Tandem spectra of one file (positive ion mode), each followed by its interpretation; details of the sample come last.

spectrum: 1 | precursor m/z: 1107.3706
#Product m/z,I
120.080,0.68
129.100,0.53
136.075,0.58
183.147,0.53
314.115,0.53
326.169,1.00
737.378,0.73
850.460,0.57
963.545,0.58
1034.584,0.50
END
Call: Small ions: 136.075 C8H10NO+, 120.080 C8H10N+. No formula scored well. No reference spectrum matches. Retention 450 s.

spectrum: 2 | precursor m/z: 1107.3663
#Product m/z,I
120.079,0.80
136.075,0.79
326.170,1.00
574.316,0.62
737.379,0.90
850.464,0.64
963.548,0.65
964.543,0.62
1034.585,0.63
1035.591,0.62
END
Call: Small ions: 120.079 C8H10N+. No formula scored well. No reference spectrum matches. Retention 447 s.

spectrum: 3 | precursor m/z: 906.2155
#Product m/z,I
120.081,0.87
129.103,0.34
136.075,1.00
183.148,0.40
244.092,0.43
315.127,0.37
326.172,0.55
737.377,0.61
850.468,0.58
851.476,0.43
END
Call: Small ions: 120.081 C8H10N+. No formula scored well. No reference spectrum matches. Retention 440 s.

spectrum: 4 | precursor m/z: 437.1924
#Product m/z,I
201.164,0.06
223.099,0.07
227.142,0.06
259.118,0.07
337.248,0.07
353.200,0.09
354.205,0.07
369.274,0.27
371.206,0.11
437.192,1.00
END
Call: Tentative composition C24H30NaO6+. This ion alone may not settle the call. Retention 469 s.

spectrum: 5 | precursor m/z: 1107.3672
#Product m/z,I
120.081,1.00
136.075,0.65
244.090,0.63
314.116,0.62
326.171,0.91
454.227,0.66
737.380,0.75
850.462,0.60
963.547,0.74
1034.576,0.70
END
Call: Small ions: 120.081 C8H10N+. No formula scored well. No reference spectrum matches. Retention 452 s.

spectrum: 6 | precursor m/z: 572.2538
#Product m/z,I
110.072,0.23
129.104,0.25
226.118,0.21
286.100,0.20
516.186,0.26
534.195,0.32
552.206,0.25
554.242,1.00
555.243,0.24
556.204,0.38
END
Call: Neutral losses: H2O to 554.242. No formula scored well. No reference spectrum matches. Retention 313 s.

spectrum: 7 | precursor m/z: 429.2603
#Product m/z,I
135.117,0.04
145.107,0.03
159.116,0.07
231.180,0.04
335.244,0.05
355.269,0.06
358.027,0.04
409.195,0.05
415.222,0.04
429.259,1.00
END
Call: Ion formula C24H38NaO5+; adduct and structure open. This scan alone may not settle the call. Retention 382 s.

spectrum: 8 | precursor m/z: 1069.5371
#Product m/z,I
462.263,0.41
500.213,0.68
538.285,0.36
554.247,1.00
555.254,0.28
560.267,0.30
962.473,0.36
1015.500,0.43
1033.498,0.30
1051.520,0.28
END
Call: Tentative composition C52H90KN2O14S2+. This ion alone may not settle the call. (p = 0.67). Retention 350 s.
Annotated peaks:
- 1033.498 C52H84KNO13S2+•
- 1015.500 C48H84KN2O14S2+ (C4H6 lost)
- 962.473 C45H81KNO14S2+

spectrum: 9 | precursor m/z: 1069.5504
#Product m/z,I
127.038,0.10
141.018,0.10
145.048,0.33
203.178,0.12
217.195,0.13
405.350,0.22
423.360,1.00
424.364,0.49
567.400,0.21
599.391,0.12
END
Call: [M+H]+ of C54H84O21; probably Soyasaponin bg, CC1=C(O)C(=O)CC(OC2CC(C)(C)CC3C4=CCC5C6(C)CCC(OC7OC(C(=O)O)C(O)C(O)C7OC7OC(CO)C(O)C(O)C7OC7OC(C)C(O)C(O)C7O)C(C)(CO)C6CCC5(C)C4(C)CCC23C)O1 or a near isomer. (p = 0.70). Retention 439 s.
Annotated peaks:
- 599.391 C36H55O7+
- 423.360 C30H47O+
- 405.350 C30H45+
- 217.195 C16H25+
- 203.178 C15H23+
- 145.048 C6H9O4+
- 141.018 C6H5O4+
- 127.038 C6H7O3+
Ranked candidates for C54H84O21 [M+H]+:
- Soyasaponin bg, CC1=C(O)C(=O)CC(OC2CC(C)(C)CC3C4=CCC5C6(C)CCC(OC7OC(C(=O)O)C(O)C(O)C7OC7OC(CO)C(O)C(O)C7OC7OC(C)C(O)C(O)C7O)C(C)(CO)C6CCC5(C)C4(C)CCC23C)O1: 0.70
- other: 0.30

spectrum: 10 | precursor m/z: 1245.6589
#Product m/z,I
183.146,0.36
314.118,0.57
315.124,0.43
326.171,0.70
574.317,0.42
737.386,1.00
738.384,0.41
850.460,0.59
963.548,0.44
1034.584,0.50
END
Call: No formula scored well. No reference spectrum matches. Retention 441 s.

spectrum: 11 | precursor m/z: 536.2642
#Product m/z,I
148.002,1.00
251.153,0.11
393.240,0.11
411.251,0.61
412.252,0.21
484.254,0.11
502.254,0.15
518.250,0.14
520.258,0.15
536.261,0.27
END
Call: C26H43NNaO7S+; most likely C26H43NO7S as [M+Na]+. No structure assigned. (p = 0.76). Retention 322 s.
Annotated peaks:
- 536.261 precursor
- 518.250 C26H41NNaO6S+ (H2O lost)
- 411.251 C21H40NaO4S+

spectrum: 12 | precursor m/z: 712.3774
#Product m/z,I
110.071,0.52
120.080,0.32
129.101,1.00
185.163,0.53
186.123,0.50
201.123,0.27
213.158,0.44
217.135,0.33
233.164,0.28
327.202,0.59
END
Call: Small ions: 120.080 C8H10N+. No formula scored well. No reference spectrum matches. Retention 323 s.

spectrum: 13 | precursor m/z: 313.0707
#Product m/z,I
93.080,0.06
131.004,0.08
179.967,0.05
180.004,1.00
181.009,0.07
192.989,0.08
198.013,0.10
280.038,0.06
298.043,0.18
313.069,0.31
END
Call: Tentative composition C17H13O6+. (p = 0.80). Retention 359 s.
Ranked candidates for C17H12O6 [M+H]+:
- COc1ccc(-c2coc3cc(C(=O)O)cc(O)c3c2=O)cc1: 0.06
- Irisone A, COc1ccccc1-c1coc2cc3c(c(O)c2c1=O)OCO3: 0.04
- Betavulgarin, COc1c2c(cc3occ(-c4ccccc4O)c(=O)c13)OCO2: 0.04
- other: 0.86

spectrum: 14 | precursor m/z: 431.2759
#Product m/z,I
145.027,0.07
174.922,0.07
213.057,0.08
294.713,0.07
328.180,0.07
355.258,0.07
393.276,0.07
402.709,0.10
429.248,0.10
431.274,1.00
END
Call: Ion formula C24H40NaO5+; adduct and structure open. This scan alone may not settle the call. Retention 407 s.

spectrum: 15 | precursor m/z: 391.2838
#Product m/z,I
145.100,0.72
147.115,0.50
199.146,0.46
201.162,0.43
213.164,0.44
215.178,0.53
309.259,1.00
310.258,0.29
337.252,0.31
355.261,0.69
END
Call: Ion formula C24H39O4+; adduct and structure open. This scan alone may not settle the call. Retention 449 s.

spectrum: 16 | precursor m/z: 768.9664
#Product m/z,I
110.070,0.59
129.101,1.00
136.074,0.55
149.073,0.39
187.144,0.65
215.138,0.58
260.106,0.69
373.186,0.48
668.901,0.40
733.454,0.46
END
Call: Small ions: 110.070 C5H8N3+. No formula scored well. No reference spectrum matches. Retention 333 s.

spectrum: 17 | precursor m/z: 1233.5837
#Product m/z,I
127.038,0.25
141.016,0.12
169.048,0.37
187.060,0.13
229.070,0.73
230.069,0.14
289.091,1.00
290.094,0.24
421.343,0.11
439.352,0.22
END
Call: No formula scored well. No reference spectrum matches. Retention 362 s.

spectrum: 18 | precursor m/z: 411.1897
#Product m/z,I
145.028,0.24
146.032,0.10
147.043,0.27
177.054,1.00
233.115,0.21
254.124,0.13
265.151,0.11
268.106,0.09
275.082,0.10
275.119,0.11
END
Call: C23H27N2O5+; most likely C23H26N2O5 as [M+H]+. No structure assigned. Likely class: Cinnamic acids and derivatives. (p = 0.83). Retention 300 s.
Annotated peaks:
- 254.124 C12H18N2O4+•
- 233.115 C14H17O3+
- 177.054 C10H9O3+
- 147.043 C9H7O2+
- 145.028 C9H5O2+
Ranked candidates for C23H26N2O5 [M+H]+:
- COc1cc(C=CC(=O)NCCCCNC(=O)C=Cc2ccc(O)cc2)ccc1O: 0.15
- Coumaroyl feruloylputrescine, COc1cc(C=CC(=O)N(CCCCN)C(=O)C=Cc2ccc(O)cc2)ccc1O: 0.05
- other: 0.80

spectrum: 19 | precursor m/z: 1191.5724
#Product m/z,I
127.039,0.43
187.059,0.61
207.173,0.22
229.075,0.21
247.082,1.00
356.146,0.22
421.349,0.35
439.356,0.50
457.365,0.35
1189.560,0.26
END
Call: Small ions: 127.039 C6H7O3+. No formula scored well. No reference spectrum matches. Retention 336 s.

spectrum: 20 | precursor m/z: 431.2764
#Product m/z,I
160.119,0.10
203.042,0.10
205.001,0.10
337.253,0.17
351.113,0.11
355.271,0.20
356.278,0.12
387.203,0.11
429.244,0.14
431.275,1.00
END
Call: Ion formula C24H40NaO5+; adduct and structure open. This scan alone may not settle the call. Retention 372 s.

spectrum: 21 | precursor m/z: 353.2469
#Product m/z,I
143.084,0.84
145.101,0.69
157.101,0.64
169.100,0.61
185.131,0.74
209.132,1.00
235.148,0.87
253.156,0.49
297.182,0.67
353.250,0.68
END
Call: Small ions: 169.100 C13H13+, 157.101 C12H13+, 145.101 C11H13+, 143.084 C11H11+. No formula scored well. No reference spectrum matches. Retention 380 s.

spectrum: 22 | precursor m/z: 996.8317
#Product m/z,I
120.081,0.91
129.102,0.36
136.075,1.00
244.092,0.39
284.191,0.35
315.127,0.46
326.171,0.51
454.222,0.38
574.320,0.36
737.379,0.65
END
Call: Small ions: 120.081 C8H10N+. No formula scored well. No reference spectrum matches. Retention 457 s.

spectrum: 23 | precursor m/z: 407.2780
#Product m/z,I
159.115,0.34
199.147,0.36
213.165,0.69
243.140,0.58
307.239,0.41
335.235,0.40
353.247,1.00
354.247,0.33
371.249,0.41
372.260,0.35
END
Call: Ion formula C24H39O5+; adduct and structure open. Retention 384 s.

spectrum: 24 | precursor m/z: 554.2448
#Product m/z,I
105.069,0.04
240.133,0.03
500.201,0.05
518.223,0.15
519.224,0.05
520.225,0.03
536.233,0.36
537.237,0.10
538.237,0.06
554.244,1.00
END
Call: Neutral losses: H2O to 536.233, 2 H2O to 518.223. Small ions: 105.069 C8H9+. No formula scored well. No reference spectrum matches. Retention 306 s.

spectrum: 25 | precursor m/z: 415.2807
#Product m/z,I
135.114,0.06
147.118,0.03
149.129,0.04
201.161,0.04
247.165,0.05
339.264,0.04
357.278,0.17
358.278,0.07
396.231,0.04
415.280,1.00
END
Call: Tentatively Deoxycholic acid, CC(CCC(=O)O)C1CCC2C3CCC4CC(O)CCC4(C)C3CC(O)C12C or a related isomer (C24H40O4, [M+Na]+). Retention 475 s.

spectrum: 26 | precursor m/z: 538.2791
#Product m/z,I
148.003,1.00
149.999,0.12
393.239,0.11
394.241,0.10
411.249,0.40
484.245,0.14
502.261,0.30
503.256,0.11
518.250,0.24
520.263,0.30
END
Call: [M+Na]+ of C26H45NO7S; probably Taurocholic acid, CC(CCC(=O)NCCS(=O)(=O)O)C1CCC2C3C(O)CC4CC(O)CCC4(C)C3CC(O)C12C or a near isomer. (p = 0.75). Retention 319 s.
Annotated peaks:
- 148.003 C2H7NNaO3S+
Ranked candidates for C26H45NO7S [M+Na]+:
- taurohyocholic acid, CC(CCC(=O)NCCS(=O)(=O)O)C1CCC2C3C(O)C(O)C4CC(O)CCC4(C)C3CCC12C: 0.16
- Taurocholic acid, CC(CCC(=O)NCCS(=O)(=O)O)C1CCC2C3C(O)CC4CC(O)CCC4(C)C3CC(O)C12C: 0.12
- CC(CCC(=O)NCCS(=O)(=O)O)C1CCC2C3CC(O)C4CC(O)CCC4(C)C3CC(O)C12C: 0.04
- CC(CCC(=O)NCCS(=O)(=O)O)C1CCC2C3C(O)CC4CC(O)CCC4(C)C3C(O)CC12C: 0.03
- other: 0.65

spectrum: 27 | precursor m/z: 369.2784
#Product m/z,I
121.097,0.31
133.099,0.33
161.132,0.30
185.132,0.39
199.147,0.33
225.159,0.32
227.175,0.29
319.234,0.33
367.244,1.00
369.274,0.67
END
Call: Ion formula C25H37O2+; adduct and structure open. Much of the strong signal is not assigned to this ion. Retention 468 s.

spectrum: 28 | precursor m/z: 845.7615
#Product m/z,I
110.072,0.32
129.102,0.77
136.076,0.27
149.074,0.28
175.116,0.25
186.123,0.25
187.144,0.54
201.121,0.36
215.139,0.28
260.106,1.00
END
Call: Small ions: 136.076 C8H10NO+. No formula scored well. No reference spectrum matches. Retention 328 s.

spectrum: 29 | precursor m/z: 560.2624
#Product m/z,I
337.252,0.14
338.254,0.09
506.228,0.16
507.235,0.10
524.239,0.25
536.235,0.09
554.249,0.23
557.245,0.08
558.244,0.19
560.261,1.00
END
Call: Neutral losses: 2 H2O to 524.239, 3 H2O to 506.228. No formula scored well. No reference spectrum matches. Retention 348 s.

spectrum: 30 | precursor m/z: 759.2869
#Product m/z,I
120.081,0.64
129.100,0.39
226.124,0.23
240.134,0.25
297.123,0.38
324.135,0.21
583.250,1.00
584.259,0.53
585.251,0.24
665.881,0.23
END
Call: Small ions: 120.081 C8H10N+. No formula scored well. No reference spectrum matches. Retention 363 s.

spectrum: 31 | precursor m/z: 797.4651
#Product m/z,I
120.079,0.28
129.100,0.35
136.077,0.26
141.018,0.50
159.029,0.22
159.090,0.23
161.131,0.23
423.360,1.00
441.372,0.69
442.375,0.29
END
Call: Small ions: 161.131 C12H17+, 159.090 C10H11N2+, 141.018 C6H5O4+. No formula scored well. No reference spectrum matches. Retention 426 s.

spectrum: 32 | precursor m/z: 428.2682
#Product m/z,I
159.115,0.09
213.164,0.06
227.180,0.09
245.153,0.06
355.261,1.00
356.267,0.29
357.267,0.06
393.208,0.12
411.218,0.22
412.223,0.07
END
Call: No formula scored well. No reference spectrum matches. Retention 413 s.

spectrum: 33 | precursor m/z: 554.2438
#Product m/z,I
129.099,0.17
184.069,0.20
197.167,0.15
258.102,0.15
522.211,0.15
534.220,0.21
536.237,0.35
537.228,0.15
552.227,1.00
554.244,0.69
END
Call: Tentative formulas, best first: C27H35F3N3O6+ (score 0.11, explains 52%). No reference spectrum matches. Retention 322 s.

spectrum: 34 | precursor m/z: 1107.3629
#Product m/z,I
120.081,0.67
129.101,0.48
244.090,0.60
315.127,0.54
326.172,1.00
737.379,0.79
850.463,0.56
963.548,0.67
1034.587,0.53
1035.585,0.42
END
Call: Small ions: 120.081 C8H10N+. No formula scored well. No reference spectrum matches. Retention 444 s.

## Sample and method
Sample origin: Mus musculus
MS platform: maXis
Preparation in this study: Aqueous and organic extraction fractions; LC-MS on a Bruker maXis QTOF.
Sample: extract: aqueous
Project: Mouse dataset
